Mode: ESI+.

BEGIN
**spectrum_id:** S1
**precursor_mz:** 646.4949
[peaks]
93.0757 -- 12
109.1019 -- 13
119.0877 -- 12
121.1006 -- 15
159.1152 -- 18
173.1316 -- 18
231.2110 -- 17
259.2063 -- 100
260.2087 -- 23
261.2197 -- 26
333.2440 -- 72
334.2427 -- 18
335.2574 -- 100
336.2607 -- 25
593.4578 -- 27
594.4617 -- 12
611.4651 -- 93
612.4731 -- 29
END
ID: Ion formula probably C39H68NO6+. Retention time: 24.0 min.
Peak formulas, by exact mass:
  611.4651 C39H63O5+ (H2O + NH3 lost)
  593.4578 C39H61O4+ (2 H2O + NH3 lost)
  335.2574 C21H35O3+
  333.2440 C21H33O3+
  261.2197 C18H29O+
  259.2063 C18H27O+
  231.2110 C17H27+
  173.1316 C13H17+
  159.1152 C12H15+
  121.1006 C9H13+
  109.1019 C8H13+

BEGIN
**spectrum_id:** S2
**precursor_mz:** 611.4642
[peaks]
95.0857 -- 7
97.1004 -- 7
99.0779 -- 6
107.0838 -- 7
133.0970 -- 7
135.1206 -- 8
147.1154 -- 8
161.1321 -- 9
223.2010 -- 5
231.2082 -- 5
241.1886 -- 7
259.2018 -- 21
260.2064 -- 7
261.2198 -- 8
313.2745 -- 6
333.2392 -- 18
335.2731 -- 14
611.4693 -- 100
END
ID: Ion formula probably C39H63O5+. Retention time: 24.1 min.

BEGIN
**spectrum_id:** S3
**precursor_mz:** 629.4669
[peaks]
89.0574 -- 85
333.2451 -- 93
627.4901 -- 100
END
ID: Ion formula probably C37H66NaO6+. Another ion of the same compound would help confirm this. Retention time: 25.5 min.

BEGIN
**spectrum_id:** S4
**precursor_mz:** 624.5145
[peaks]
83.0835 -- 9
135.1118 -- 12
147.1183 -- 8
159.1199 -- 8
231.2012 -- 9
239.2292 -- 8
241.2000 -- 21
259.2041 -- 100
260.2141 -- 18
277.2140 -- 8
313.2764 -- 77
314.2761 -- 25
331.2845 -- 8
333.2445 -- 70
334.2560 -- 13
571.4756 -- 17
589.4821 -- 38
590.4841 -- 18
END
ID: Ion formula probably C37H70NO6+. Estimated probability 0.82. Retention time: 25.6 min.
Peak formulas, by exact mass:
  589.4821 C37H65O5+ (H2O + NH3 lost)
  571.4756 C37H63O4+ (2 H2O + NH3 lost)
  331.2845 C19H39O4+
  277.2140 C18H29O2+
  259.2041 C18H27O+
  147.1183 C11H15+

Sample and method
Species: Eremophila virens
Acquired on: micrOTOF-Q II
Sample metadata: setting: eremean; phylogenetic clade: h14; material: leaf extract
Data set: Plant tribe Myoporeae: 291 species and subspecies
